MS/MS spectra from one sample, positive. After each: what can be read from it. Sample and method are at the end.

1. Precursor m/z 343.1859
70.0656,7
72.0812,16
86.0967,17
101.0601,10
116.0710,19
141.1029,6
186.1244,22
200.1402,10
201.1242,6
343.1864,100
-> Fragments with one fitting formula: 141.1029 C7H13N2O+, 116.0710 C5H10NO2+, 101.0601 C5H9O2+, 86.0967 C5H12N+, 72.0812 C4H10N+, 70.0656 C4H8N+. No formula scored well. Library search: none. tR 2.1 min.

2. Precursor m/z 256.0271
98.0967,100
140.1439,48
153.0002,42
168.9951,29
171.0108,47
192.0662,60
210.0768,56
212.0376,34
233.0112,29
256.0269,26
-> Losses from the precursor: CO2 to 212.0376. No formula scored well. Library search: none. tR 2.0 min.

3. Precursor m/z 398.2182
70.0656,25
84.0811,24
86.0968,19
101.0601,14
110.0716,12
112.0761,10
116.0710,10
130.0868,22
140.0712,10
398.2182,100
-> Fragments with one fitting formula: 140.0712 C7H10NO2+, 130.0868 C6H12NO2+, 116.0710 C5H10NO2+, 112.0761 C6H10NO+, 101.0601 C5H9O2+, 86.0968 C5H12N+, 84.0811 C5H10N+, 70.0656 C4H8N+. Formula candidates: C20H32NO7+ (83% of fragment height). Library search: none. tR 2.0 min.

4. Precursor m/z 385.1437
181.0865,85 <C10H13O3+>
194.0405,13 <C10H10O2S+•>
222.1132,11 <C12H16NO3+>
225.0585,18 <C11H13O3S+>
227.0741,15 <C11H15O3S+>
237.0585,100 <C12H13O3S+>
238.0620,15
314.1063,11 <C14H20NO5S+ (loss of C3H5NO)>
326.1064,30 <C15H20NO5S+ (loss of C2H5NO)>
385.1435,10 <C17H25N2O6S+ precursor>
-> Ion C17H25N2O6S+, likely [M+H]+ of C17H24N2O6S; structure open. Estimated probability 0.72. tR 2.0 min.

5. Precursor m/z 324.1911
84.0811,83 <C5H10N+>
86.0968,40 <C5H12N+>
101.0600,51 <C5H9O2+>
112.0761,90 <C6H10NO+>
130.0869,84 <C6H12NO2+>
140.0713,88 <C7H10NO2+>
207.1137,40 <C11H15N2O2+>
225.1229,69
307.1650,60
324.1912,100 <C14H27N3NaO4+ precursor>
-> Best ion formula, uncertain: C14H27N3NaO4+. Estimated probability 0.56. tR 2.2 min.

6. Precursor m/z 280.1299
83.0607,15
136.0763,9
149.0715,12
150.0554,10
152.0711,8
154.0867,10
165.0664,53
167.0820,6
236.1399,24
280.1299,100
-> Losses from the precursor: CO2 to 236.1399. Formula candidates: C13H18N3O4+ (78% of fragment height). The first would be C13H17N3O4 as [M+H]+. If C13H18N3O4+: assigned ions: 236.1399 C12H18N3O2+, 167.0820 C8H11N2O2+, 165.0664 C8H9N2O2+, 154.0867 C8H12NO2+, 152.0711 C8H10NO2+, 150.0554 C8H8NO2+, 149.0715 C8H9N2O+, 136.0763 C8H10NO+, 83.0607 C4H7N2+. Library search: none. tR 2.2 min.

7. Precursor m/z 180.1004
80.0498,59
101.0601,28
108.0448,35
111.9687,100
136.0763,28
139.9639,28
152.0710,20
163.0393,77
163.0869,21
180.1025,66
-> Ion C10H14NO2+, likely [M+H]+ of C10H13NO2; structure open. tR 2.2 min.

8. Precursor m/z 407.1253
70.0656,20 <C4H8N+>
72.0812,15 <C4H10N+>
84.0811,24 <C5H10N+>
86.0967,30 <C5H12N+>
120.0812,15 <C8H10N+>
147.0770,13 <C5H11N2O3+>
237.0586,13 <C12H13O3S+>
288.1212,100 <C14H19NNaO4+>
289.1250,15
407.1257,67 <C17H24N2NaO6S+ precursor>
-> Best ion formula, uncertain: C17H24N2NaO6S+. This ion alone may not settle the call. Estimated probability 0.71. tR 2.0 min.

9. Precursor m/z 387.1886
70.0656,6 <C4H8N+>
72.0812,7 <C4H10N+>
84.0811,8 <C5H10N+>
86.0967,7 <C5H12N+>
101.0600,4 <C5H9O2+>
132.0661,4 <C5H10NO3+>
144.1024,10 <C7H14NO2+>
245.1501,6 <C11H21N2O4+>
297.1564,25 <C13H21N4O4+ (loss of C3H6O3)>
387.1882,100 <C16H27N4O7+ precursor>
-> Best ion formula, uncertain: C16H27N4O7+. Estimated probability 0.81. tR 2.1 min.

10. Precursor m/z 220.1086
87.0444,5 <C4H7O2+>
111.0807,5 <C7H11O+>
134.0719,10 <C7H8N3+ (loss of C4H6O2)>
139.0761,48 <C8H11O2+ (loss of C3H3N3)>
167.0708,38
168.0740,5
185.0812,5
202.0984,65 <C11H12N3O+ (loss of H2O)>
203.1018,9
220.1086,100 <C11H14N3O2+ precursor>
-> Best ion formula, uncertain: C11H14N3O2+. This spectrum alone may not be enough to confirm it. Estimated probability 0.79. tR 2.0 min.
Possible structures for C11H13N3O2 [M+H]+ (probability): 4-(1H-benzimidazol-2-ylamino)butanoic acid, O=C(O)CCCNc1nc2ccccc2[nH]1: 45%; not listed: 55%

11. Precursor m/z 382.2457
70.0656,10 <C4H8N+>
84.0811,14 <C5H10N+>
86.0967,21 <C5H12N+>
110.0717,100 <C5H8N3+>
178.1344,16 <C10H16N3+>
223.1560,47 <C11H19N4O+>
224.1599,7
251.1510,53 <C12H19N4O2+>
252.1544,8
382.2466,13 <C18H32N5O4+ precursor>
-> [M+H]+ of C18H31N5O4; a weak lead is CCC(C)C(NC(=O)C(NC(=O)C(N)Cc1cnc[nH]1)C(C)CC)C(=O)O or something close to it. Class: Polypeptides. Estimated probability 0.52. tR 2.1 min.
Possible structures for C18H31N5O4 [M+H]+ (probability): CC(C)CC(NC(=O)C(CC(C)C)NC(=O)C(N)Cc1cnc[nH]1)C(=O)O: 16%; CCC(C)C(NC(=O)C(CC(C)C)NC(=O)C(N)Cc1cnc[nH]1)C(=O)O: 8%; CCC(C)C(NC(=O)C(NC(=O)C(N)Cc1cnc[nH]1)C(C)CC)C(=O)O: 8%; CCC(C)C(NC(=O)C(N)Cc1cnc[nH]1)C(=O)NC(CC(C)C)C(=O)O: 6%; not listed: 62%

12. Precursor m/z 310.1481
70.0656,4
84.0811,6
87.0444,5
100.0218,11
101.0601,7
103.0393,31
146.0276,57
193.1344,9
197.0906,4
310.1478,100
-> Formula candidates: C16H24NO3S+ (76% of fragment height). The first would be C16H23NO3S as [M+H]+. If C16H24NO3S+: fragment formulas: 146.0276 C5H8NO2S+, 103.0393 C4H7O3+, 101.0601 C5H9O2+, 100.0218 C4H6NS+, 87.0444 C4H7O2+, 84.0811 C5H10N+, 70.0656 C4H8N+. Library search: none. tR 2.1 min.

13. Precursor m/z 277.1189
70.0656,18 <C4H8N+>
84.0447,25 <C4H6NO+>
118.0689,30
120.0813,100 <C8H10N+>
121.0845,9
160.0761,18 <C10H10NO+>
186.0920,12 <C12H12NO+ (loss of C2H5NO3)>
231.1134,45 <C13H15N2O2+ (loss of CH2O2)>
232.1169,10
259.1083,25 <C14H15N2O3+ (loss of H2O)>
-> [M+H]+ of C14H16N2O4; a weak lead is 3-(5-benzyl-3,6-dioxopiperazin-2-yl)propanoic acid, O=C(O)CCC1NC(=O)C(Cc2ccccc2)NC1=O or something close to it. Class: Carboxylic acids and derivatives. Estimated probability 0.65. tR 2.2 min.
Possible structures for C14H16N2O4 [M+H]+ (probability): 3-(5-benzyl-3,6-dioxopiperazin-2-yl)propanoic acid, O=C(O)CCC1NC(=O)C(Cc2ccccc2)NC1=O: 65%; not listed: 35%

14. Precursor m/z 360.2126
72.0812,72 <C4H10N+>
84.0447,14 <C4H6NO+>
86.0967,100 <C5H12N+>
87.0443,54 <C4H7O2+>
102.0553,15 <C4H8NO2+>
132.1025,99 <C6H14NO2+>
183.1136,83 <C9H15N2O2+>
201.1242,74 <C9H17N2O3+>
211.1084,17 <C10H15N2O3+>
229.1190,16 <C10H17N2O4+>
-> [M+H]+ of C16H29N3O6; a weak lead is Glu-Val-Leu, CC(C)CC(NC(=O)C(NC(=O)C(N)CCC(=O)O)C(C)C)C(=O)O or something close to it. Estimated probability 0.52. tR 2.1 min.
Possible structures for C16H29N3O6 [M+H]+ (probability): Glu-Val-Leu, CC(C)CC(NC(=O)C(NC(=O)C(N)CCC(=O)O)C(C)C)C(=O)O: 36%; Glu-Val-Ile, CCC(C)C(NC(=O)C(NC(=O)C(N)CCC(=O)O)C(C)C)C(=O)O: 5%; not listed: 59%

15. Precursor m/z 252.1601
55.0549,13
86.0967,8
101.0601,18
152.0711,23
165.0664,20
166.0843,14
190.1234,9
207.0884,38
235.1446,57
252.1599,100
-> Fragments with one fitting formula: 152.0711 C8H10NO2+, 101.0601 C5H9O2+, 86.0967 C5H12N+, 55.0549 C4H7+. No formula scored well. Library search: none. tR 2.0 min.

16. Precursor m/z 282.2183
82.0655,28 <C5H8N+>
89.0600,21
100.0759,100 <C5H10NO+>
112.1124,16 <C7H14N+>
120.0813,30 <C8H10N+>
140.0688,31
197.1658,24 <C11H21N2O+ (loss of C4H7NO)>
265.1553,19
269.0775,54
282.2184,60 <C15H28N3O2+ precursor>
-> Composition C15H28N3O2+; not identified further. This scan alone may not settle the call. Estimated probability 0.91. tR 2.0 min.

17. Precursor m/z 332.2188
72.0812,16 <C4H10N+>
74.0605,8 <C3H8NO+>
86.0967,13 <C5H12N+>
101.0713,16 <C4H9N2O+>
128.1075,7 <C7H14NO+>
129.1028,8 <C6H13N2O+>
173.1291,100 <C8H17N2O2+>
174.1324,9
187.1449,17 <C9H19N2O2+>
201.1242,24 <C9H17N2O3+>
-> Ion C15H30N3O5+, likely [M+H]+ of C15H29N3O5; structure open. Class: Carboxylic acids and derivatives. Estimated probability 0.98. tR 2.1 min.
Possible structures for C15H29N3O5 [M+H]+ (probability): Thr-Val-Ile, CCC(C)C(NC(=O)C(NC(=O)C(N)C(C)O)C(C)C)C(=O)O: 19%; Thr-Val-Leu, CC(C)CC(NC(=O)C(NC(=O)C(N)C(C)O)C(C)C)C(=O)O: 17%; not listed: 64%

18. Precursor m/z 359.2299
72.0812,32 <C4H10N+>
86.0967,100 <C5H12N+>
87.0443,24 <C4H7O2+>
132.1025,33 <C6H14NO2+>
143.1185,11 <C7H15N2O+>
182.1295,24 <C9H16N3O+>
183.1135,25 <C9H15N2O2+>
200.1402,11 <C9H18N3O2+>
203.1398,11 <C9H19N2O3+>
341.2192,12 <C16H29N4O4+ (loss of H2O)>
-> [M+H]+ of C16H30N4O5; a weak lead is Gln-Val-Leu, CC(C)CC(NC(=O)C(NC(=O)C(N)CCC(N)=O)C(C)C)C(=O)O or something close to it. Estimated probability 0.51. tR 2.1 min.
Possible structures for C16H30N4O5 [M+H]+ (probability): Gln-Val-Leu, CC(C)CC(NC(=O)C(NC(=O)C(N)CCC(N)=O)C(C)C)C(=O)O: 33%; Gln-Val-Ile, CCC(C)C(NC(=O)C(NC(=O)C(N)CCC(N)=O)C(C)C)C(=O)O: 12%; not listed: 55%

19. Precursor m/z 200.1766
60.0562,6
69.0703,17 <C5H9+>
73.0652,14 <C4H9O+>
86.0967,11 <C5H12N+>
90.0915,30 <C4H12NO+>
128.9512,6
131.9747,6
132.1137,90 <C5H14N3O+ (loss of C5H8)>
133.1170,5
200.1766,100 <C10H22N3O+ precursor>
-> Ion C10H22N3O+, likely [M+H]+ of C10H21N3O; structure open. Estimated probability 0.74. tR 2.1 min.
Possible structures for C10H21N3O [M+H]+ (probability): CC(C)=CCN(CCCCO)C(=N)N (in silico): 12%; not listed: 88%

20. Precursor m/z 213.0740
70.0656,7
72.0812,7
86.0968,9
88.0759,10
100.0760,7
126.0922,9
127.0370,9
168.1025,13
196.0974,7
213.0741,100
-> Fragments with one fitting formula: 70.0656 C4H8N+. No formula scored well. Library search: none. tR 2.0 min.

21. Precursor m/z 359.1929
72.0812,16 <C4H10N+>
86.0603,44 <C4H8NO+>
86.0967,35 <C5H12N+>
87.0443,33 <C4H7O2+>
100.0760,16 <C5H10NO+>
104.0709,18 <C4H10NO2+>
116.0710,17 <C5H10NO2+>
200.1038,27 <C8H14N3O3+>
239.1031,35 <C11H15N2O4+>
359.1934,100 <C15H27N4O6+ precursor>
-> Ion C15H27N4O6+, likely [M+H]+ of C15H26N4O6; structure open. This scan alone may not settle the call. Estimated probability 0.88. tR 2.0 min.

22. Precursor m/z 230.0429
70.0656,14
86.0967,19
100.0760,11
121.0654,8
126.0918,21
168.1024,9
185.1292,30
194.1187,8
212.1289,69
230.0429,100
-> Best ion formula, uncertain: C10H9NNaO4+. This ion alone may not settle the call. tR 2.0 min.

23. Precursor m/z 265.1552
55.0549,7 <C4H7+>
72.0812,100 <C4H10N+>
86.0967,6 <C5H12N+>
120.0812,15 <C8H10N+>
122.0717,53
135.0922,19 <C8H11N2+>
144.0483,14
166.0867,17 <C9H12NO2+ (loss of C5H9NO)>
247.0719,16
265.1555,19 <C14H21N2O3+ precursor>
-> [M+H]+ of C14H20N2O3; probably Valylphenylalanine, CC(C)C(N)C(=O)NC(Cc1ccccc1)C(=O)O or a near isomer. Class: Carboxylic acids and derivatives. Estimated probability 0.76. tR 2.1 min.
Possible structures for C14H20N2O3 [M+H]+ (probability): Valylphenylalanine, CC(C)C(N)C(=O)NC(Cc1ccccc1)C(=O)O: 76%; not listed: 24%

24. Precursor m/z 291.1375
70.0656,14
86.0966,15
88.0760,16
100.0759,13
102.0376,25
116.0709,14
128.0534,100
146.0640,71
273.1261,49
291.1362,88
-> Losses from the precursor: H2O to 273.1261. Fragments with one fitting formula: 116.0709 C5H10NO2+, 100.0759 C5H10NO+, 88.0760 C4H10NO+, 86.0966 C5H12N+, 70.0656 C4H8N+. No formula scored well. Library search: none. tR 2.1 min.

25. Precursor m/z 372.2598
89.0600,100 <C4H9O2+>
90.0633,4
133.0865,86 <C6H13O3+>
134.0898,6
177.1127,18 <C8H17O4+>
274.1192,8
283.1759,5 <C12H27O7+ (loss of C4H11NO)>
327.2021,58 <C14H31O8+ (loss of C2H7N)>
328.2054,11
372.2601,7 <C16H38NO8+ precursor>
-> Ion C16H38NO8+, likely [M+NH4]+ of C16H34O8; structure open. Class: Organooxygen compounds. Estimated probability 0.87. tR 2.2 min.
Possible structures for C16H34O8 [M+NH4]+ (probability): CCOCCOCCOCCOCCOCCOCCOCCO: 30%; CCC(O)COCCOCCOCCOCCOCCOCCO: 5%; not listed: 65%

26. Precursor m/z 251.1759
55.0548,11 <C4H7+>
59.0497,4 <C3H7O+>
73.0111,5
86.0967,4 <C5H12N+>
101.0422,11
101.0600,23 <C5H9O2+>
116.0710,4 <C5H10NO2+>
151.1234,37 <C9H15N2+>
235.1445,8 <C13H19N2O2+ (loss of CH4)>
251.1759,100 <C14H23N2O2+ precursor>
-> Best ion formula, uncertain: C14H23N2O2+. Estimated probability 0.77. tR 2.1 min.

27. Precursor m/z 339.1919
70.0656,13 <C4H8N+>
84.0810,13 <C5H10N+>
110.0605,21 <C6H8NO+>
130.0869,13 <C6H12NO2+>
140.0713,15 <C7H10NO2+>
164.0710,62 <C9H10NO2+>
182.0819,71 <C9H12NO3+>
239.1032,26 <C11H15N2O4+>
239.1393,13 <C12H19N2O3+>
339.1920,100 <C17H27N2O5+ precursor>
-> Best ion formula, uncertain: C17H27N2O5+. This scan alone may not settle the call. Estimated probability 0.74. tR 2.0 min.

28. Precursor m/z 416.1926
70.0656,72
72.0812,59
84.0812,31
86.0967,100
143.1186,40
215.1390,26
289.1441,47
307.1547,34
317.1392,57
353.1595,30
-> Fragments with one fitting formula: 143.1186 C7H15N2O+, 86.0967 C5H12N+, 84.0812 C5H10N+, 72.0812 C4H10N+, 70.0656 C4H8N+. No formula scored well. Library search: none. tR 2.0 min.

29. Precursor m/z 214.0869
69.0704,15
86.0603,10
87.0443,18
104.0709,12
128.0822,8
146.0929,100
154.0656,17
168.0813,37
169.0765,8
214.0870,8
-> Composition C13H12NO2+; not identified further. This scan alone may not settle the call. tR 2.1 min.

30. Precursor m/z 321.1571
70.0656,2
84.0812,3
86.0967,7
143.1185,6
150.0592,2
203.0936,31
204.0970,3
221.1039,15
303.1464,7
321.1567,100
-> Losses from the precursor: H2O to 303.1464. Formula candidates: C15H21N4O4+ (78% of fragment height). The first would be C15H20N4O4 as [M+H]+. If C15H21N4O4+: fragment formulas: 303.1464 C15H19N4O3+, 221.1039 C10H13N4O2+, 203.0936 C10H11N4O+, 143.1185 C7H15N2O+, 86.0967 C5H12N+, 84.0812 C5H10N+, 70.0656 C4H8N+. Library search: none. tR 2.2 min.

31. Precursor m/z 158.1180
55.0549,6 <C4H7+>
69.0704,16 <C5H9+ (loss of C3H7NO2)>
97.0651,36 <C6H9O+ (loss of C2H7NO)>
97.1015,9 <C7H13+ (loss of CH3NO2)>
106.9923,8
113.9641,20
125.0030,6
128.9513,6
131.9748,4
158.1180,100 <C8H16NO2+ precursor>
-> Ion C8H16NO2+, likely [M+H]+ of C8H15NO2; structure open. Estimated probability 0.83. tR 2.1 min.

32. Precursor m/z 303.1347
72.0812,46 <C4H10N+>
84.0811,14 <C5H10N+>
86.0968,20 <C5H12N+>
143.1185,52
171.1133,15 <C8H15N2O2+>
195.0926,74 <C13H11N2+>
196.0961,11
285.1241,100 <C16H17N2O3+ (loss of H2O)>
286.1278,21
303.1346,76 <C16H19N2O4+ precursor>
-> [M+H]+ of C16H18N2O4; best candidate, uncertain: Aspergillspin B, OCC(O)C(O)CC(O)c1nccc2c1[nH]c1ccccc12. Estimated probability 0.53. tR 2.1 min.
Possible structures for C16H18N2O4 [M+H]+ (probability): Aspergillspin B, OCC(O)C(O)CC(O)c1nccc2c1[nH]c1ccccc12: 53%; not listed: 47%

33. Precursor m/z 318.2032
60.0450,7 <C2H6NO+>
72.0812,22 <C4H10N+>
86.0967,22 <C5H12N+>
87.0556,12 <C3H7N2O+>
114.0918,9 <C6H12NO+>
143.1185,8 <C7H15N2O+>
159.1132,100 <C7H15N2O2+>
160.1165,8
173.1291,33 <C8H17N2O2+>
187.1084,23 <C8H15N2O3+>
-> [M+H]+ of C14H27N3O5; a weak lead is Ser-Val-Leu, CC(C)CC(NC(=O)C(NC(=O)C(N)CO)C(C)C)C(=O)O or something close to it. Class: Carboxylic acids and derivatives. Estimated probability 0.52. tR 2.1 min.
Possible structures for C14H27N3O5 [M+H]+ (probability): Ser-Val-Ile, CCC(C)C(NC(=O)C(NC(=O)C(N)CO)C(C)C)C(=O)O: 20%; Ser-Val-Leu, CC(C)CC(NC(=O)C(NC(=O)C(N)CO)C(C)C)C(=O)O: 15%; Ser-Leu-Val, CC(C)CC(NC(=O)C(N)CO)C(=O)NC(C(=O)O)C(C)C: 7%; not listed: 58%

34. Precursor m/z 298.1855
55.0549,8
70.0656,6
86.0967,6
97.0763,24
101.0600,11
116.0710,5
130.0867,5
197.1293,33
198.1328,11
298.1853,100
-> Fragments with one fitting formula: 130.0867 C6H12NO2+, 116.0710 C5H10NO2+, 101.0600 C5H9O2+, 97.0763 C5H9N2+, 86.0967 C5H12N+, 70.0656 C4H8N+, 55.0549 C4H7+. No formula scored well. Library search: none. tR 2.1 min.

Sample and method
Sample origin: Homo sapiens
Mass spectrometer: Q Exactive
Preparation in this study: Feces extracted with methanol-water (1:1), sulfadimethoxine internal standard; reverse phase C18 LC, Q Exactive, electrospray positive mode.
Study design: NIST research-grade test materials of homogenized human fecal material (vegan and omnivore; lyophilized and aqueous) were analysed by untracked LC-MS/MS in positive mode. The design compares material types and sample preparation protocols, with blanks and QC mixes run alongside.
Extract: methanol-water (1:1)
Treatment: vegan diet
Method: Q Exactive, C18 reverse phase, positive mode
Material form: lyophilized
Material: feces
Project: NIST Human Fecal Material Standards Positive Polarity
